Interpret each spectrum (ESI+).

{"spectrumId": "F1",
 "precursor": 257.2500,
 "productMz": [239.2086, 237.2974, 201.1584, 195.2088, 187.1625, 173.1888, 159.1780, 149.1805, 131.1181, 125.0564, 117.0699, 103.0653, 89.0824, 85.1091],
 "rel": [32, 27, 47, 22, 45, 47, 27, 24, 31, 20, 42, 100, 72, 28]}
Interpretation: No annotation. Observed at 37.0 min.

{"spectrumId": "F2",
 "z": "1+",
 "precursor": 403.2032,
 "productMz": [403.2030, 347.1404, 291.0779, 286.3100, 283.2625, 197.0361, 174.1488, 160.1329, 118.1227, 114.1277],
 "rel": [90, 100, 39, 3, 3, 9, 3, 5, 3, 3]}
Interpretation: Best ion formula, uncertain: C23H32O4P+. (p = 0.60). Observed at 34.7 min.
Peak formulas, by exact mass: 403.2030 precursor; 347.1404 C19H24O4P+ (C4H8 lost); 291.0779 C15H16O4P+; 197.0361 C9H10O3P+
Candidates for C23H31O4P [M+H]+, with the chance of each: Cc1cc2c(c(C(C)(C)C)c1)OP(=O)(O)Oc1c(cc(C)cc1C(C)(C)C)C2: 0.29; not listed: 0.71

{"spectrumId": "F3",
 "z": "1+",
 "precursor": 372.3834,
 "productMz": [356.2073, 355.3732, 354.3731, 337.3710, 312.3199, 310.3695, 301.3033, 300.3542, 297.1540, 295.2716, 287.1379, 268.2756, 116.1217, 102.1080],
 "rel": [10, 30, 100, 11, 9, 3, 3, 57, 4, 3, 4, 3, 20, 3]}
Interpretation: Best ion formula, uncertain: C23H50NO2+. (p = 0.85). Observed at 32.2 min.
Peak formulas, by exact mass: 354.3731 C23H48NO+ (H2O lost)

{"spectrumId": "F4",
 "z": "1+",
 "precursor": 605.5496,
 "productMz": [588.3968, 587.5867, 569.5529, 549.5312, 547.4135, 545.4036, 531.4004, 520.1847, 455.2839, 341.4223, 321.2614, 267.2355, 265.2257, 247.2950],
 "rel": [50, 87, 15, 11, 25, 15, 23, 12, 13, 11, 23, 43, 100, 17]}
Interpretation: Composition C39H73O4+; not identified further. This scan alone may not settle the call. Much of the strong signal is not assigned to this ion. Observed at 34.9 min.

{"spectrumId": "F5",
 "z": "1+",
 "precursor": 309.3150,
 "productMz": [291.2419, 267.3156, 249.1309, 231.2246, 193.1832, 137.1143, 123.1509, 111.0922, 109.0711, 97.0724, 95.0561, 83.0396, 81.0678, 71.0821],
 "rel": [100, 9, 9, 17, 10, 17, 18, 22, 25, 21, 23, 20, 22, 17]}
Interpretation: Composition C21H41O+; not identified further. This scan alone may not settle the call. Much of the strong signal is not assigned to this ion. Observed at 37.8 min.

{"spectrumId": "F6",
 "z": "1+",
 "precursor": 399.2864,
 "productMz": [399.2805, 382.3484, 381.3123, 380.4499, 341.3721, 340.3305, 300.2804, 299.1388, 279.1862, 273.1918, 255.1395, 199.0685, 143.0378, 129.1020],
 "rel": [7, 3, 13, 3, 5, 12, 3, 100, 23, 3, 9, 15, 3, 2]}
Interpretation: Best ion formula, uncertain: C24H40NaO3+. This ion alone may not settle the call. Much of the strong signal is not assigned to this ion. Observed at 36.7 min.

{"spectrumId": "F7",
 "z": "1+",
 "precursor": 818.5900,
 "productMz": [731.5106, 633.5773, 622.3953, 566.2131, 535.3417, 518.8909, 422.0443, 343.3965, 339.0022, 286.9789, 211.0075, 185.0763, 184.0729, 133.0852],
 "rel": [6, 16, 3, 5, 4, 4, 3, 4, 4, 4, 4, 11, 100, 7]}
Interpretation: Likely formula C44H84NO10P ([M+H]+, ion C44H85NO10P+). Class: Glycerophospholipids. (p = 0.77). Observed at 34.1 min.
Peak formulas, by exact mass: 633.5773 C41H77O4+; 184.0729 C5H15NO4P+

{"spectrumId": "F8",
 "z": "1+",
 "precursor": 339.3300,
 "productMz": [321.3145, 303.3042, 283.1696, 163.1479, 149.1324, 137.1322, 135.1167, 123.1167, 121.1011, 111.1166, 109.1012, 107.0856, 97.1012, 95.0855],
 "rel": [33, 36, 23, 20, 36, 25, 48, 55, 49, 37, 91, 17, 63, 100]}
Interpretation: Low-mass fragments fit 137.1322 C10H17+, 135.1167 C10H15+, 123.1167 C9H15+, 121.1011 C9H13+, 111.1166 C8H15+, 109.1012 C8H13+, 107.0856 C8H11+, 97.1012 C7H13+, 95.0855 C7H11+. Observed at 35.8 min.

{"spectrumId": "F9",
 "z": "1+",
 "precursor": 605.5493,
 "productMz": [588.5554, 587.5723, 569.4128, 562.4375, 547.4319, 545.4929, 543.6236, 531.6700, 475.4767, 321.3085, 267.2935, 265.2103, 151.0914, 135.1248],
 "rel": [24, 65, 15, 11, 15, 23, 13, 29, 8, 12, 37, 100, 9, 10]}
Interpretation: Best ion formula, uncertain: C39H73O4+. Much of the strong signal is not assigned to this ion. Observed at 37.0 min.

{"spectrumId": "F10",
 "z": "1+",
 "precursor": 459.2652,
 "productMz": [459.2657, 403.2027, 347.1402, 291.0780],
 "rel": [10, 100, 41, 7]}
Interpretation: Best ion formula, uncertain: C27H40O4P+. (p = 0.54). Observed at 34.6 min.
Peak formulas, by exact mass: 459.2657 precursor; 403.2027 C23H32O4P+ (C4H8 lost); 347.1402 C19H24O4P+; 291.0780 C15H16O4P+

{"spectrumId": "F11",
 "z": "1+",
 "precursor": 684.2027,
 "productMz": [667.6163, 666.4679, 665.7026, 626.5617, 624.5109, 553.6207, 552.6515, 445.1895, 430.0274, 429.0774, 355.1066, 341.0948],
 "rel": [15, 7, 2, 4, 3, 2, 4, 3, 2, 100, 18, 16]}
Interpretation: Likely siloxane background ion. This scan alone may not settle the call. (p = 0.93). Observed at 37.5 min.

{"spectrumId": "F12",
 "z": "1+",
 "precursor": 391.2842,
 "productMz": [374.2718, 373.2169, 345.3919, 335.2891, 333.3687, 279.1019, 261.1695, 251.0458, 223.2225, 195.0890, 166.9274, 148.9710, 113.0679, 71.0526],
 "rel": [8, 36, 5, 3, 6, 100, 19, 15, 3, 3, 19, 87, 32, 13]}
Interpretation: Best ion formula, uncertain: C24H39O4+. This scan alone may not settle the call. Much of the strong signal is not assigned to this ion. Observed at 32.6 min.

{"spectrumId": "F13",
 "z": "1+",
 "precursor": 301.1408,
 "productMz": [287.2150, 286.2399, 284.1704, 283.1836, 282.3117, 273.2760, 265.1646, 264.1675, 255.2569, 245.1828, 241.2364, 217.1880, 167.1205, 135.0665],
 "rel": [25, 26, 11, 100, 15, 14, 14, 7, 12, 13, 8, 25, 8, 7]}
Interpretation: Losses from the precursor: HCl to 265.1646. Observed at 32.5 min.

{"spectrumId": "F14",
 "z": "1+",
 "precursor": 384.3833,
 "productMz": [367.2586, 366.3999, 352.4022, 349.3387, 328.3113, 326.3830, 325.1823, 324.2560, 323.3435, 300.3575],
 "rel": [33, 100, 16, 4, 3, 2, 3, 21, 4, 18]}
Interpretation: Best ion formula, uncertain: C24H50NO2+. Much of the strong signal is not assigned to this ion. Observed at 33.3 min.

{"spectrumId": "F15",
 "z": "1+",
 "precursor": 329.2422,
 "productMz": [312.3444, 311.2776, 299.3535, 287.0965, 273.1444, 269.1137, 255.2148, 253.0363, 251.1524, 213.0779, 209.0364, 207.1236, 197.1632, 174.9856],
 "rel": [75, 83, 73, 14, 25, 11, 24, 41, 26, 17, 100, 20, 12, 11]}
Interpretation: Unassigned. Observed at 34.5 min.

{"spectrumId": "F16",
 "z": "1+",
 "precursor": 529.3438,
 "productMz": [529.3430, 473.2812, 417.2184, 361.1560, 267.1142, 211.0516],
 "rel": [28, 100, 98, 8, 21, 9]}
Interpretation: Formula candidates: C32H50O4P+ (score 0.35, explains 100%). Losses from the precursor: C4H8 to 473.2812. Observed at 35.0 min.

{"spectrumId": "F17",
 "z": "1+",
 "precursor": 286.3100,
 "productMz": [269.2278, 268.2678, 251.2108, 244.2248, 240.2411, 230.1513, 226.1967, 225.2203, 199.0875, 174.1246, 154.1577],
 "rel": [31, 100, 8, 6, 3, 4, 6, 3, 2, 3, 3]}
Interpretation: Best ion formula, uncertain: C18H40NO+. Observed at 34.2 min.

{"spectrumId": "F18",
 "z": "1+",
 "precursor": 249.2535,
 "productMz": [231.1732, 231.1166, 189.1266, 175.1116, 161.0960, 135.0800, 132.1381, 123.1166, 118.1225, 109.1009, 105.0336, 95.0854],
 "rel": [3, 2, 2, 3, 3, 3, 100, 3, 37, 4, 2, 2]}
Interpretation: Low-mass fragments fit 132.1381 C7H18NO+, 118.1225 C6H16NO+. Observed at 34.4 min.

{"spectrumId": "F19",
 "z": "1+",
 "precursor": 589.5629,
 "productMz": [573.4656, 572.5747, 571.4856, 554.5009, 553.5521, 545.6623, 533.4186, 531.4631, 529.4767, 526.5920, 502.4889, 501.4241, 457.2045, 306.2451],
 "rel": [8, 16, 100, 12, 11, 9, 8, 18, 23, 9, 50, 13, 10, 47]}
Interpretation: Best ion formula, uncertain: C36H74N2NaO2+. This ion alone may not settle the call. Much of the strong signal is not assigned to this ion. Observed at 32.1 min.

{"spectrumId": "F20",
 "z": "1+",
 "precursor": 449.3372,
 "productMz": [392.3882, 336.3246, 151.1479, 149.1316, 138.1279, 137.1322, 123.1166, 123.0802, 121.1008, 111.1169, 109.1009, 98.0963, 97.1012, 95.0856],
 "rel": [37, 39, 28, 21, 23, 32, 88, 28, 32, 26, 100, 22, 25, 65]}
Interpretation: Formula candidates: C26H45N2O4+ (score 0.63, explains 87%). The first would be C26H44N2O4 as [M+H]+. Under C26H45N2O4+: peaks explained: 336.3246 C22H42NO+, 151.1479 C11H19+, 149.1316 C11H17+, 138.1279 C9H16N+, 137.1322 C10H17+, 123.1166 C9H15+, 123.0802 C8H11O+, 121.1008 C9H13+, 111.1169 C8H15+, 109.1009 C8H13+, 98.0963 C6H12N+, 97.1012 C7H13+, 95.0856 C7H11+. Observed at 34.8 min.

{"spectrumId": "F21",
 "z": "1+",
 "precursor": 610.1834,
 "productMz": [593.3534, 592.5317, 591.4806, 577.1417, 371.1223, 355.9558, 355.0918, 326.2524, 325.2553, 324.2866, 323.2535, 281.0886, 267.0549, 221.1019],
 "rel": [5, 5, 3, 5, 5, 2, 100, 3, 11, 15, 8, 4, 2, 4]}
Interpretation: Likely siloxane background ion. This scan alone may not settle the call. (p = 0.93). Observed at 34.0 min.

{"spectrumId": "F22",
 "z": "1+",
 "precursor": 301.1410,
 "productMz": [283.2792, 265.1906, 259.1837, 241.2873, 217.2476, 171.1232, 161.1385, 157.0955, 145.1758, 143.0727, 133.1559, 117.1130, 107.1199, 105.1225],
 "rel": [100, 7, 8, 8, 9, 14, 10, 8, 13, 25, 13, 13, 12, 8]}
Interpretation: Best ion formula, uncertain: C16H22NaO4+. This scan alone may not settle the call. Much of the strong signal is not assigned to this ion. Observed at 35.9 min.

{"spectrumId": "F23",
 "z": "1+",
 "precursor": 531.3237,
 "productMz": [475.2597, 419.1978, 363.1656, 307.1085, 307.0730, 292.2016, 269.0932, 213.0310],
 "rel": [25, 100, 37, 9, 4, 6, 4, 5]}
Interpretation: Best ion formula, uncertain: C31H48O5P+. (p = 0.62). Observed at 35.7 min.
Peak formulas, by exact mass: 475.2597 C27H40O5P+ (C4H8 lost); 419.1978 C23H32O5P+; 307.1085 C16H20O4P+; 213.0310 C9H10O4P+

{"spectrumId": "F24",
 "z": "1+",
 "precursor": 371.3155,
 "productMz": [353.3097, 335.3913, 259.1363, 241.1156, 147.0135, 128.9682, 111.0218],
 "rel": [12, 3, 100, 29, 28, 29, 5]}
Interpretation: Composition C22H43O4+; not identified further. This scan alone may not settle the call. Much of the strong signal is not assigned to this ion. Observed at 37.8 min.

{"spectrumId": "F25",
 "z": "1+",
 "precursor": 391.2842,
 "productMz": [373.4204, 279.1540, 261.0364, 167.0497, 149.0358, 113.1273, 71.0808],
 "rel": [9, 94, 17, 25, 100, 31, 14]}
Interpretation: Best ion formula, uncertain: C24H39O4+. Much of the strong signal is not assigned to this ion. Observed at 38.1 min.

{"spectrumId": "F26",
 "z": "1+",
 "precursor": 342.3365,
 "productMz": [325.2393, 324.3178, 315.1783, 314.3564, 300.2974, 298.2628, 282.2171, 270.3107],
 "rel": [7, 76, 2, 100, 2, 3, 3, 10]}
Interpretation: Composition C21H44NO2+; not identified further. This scan alone may not settle the call. Much of the strong signal is not assigned to this ion. Observed at 35.1 min.

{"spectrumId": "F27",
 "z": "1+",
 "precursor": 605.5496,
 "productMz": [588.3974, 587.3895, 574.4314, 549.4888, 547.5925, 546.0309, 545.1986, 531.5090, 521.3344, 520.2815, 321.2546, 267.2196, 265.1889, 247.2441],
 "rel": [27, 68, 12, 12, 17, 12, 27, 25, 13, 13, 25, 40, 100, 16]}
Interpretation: Composition C39H73O4+; not identified further. This scan alone may not settle the call. Much of the strong signal is not assigned to this ion. Observed at 32.5 min.

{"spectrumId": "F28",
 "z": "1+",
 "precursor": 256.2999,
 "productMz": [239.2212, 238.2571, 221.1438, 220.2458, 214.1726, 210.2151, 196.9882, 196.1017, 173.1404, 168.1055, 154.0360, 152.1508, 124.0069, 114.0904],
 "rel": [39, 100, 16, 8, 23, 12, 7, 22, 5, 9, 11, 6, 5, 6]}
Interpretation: Best ion formula, uncertain: C17H38N+. Much of the strong signal is not assigned to this ion. Observed at 33.4 min.

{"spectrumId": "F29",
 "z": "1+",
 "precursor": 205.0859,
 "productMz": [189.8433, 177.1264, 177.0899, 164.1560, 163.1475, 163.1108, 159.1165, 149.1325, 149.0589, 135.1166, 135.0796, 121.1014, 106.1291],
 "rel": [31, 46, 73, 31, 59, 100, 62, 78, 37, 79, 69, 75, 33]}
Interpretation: Best ion formula, uncertain: C12H13O3+. This spectrum alone may not be enough to confirm it. Observed at 33.9 min.

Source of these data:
Organism: Homo sapiens
Instrument: LTQ Orbitrap Velos
Run details: material: primary human airway epithelial cells; method: lipidomics, positive mode, LC-MS/MS, LTQ Orbitrap Velos; treatment: mock infection; time: 48 h; extract: MPLEx chloroform/methanol, lipid phase
Title: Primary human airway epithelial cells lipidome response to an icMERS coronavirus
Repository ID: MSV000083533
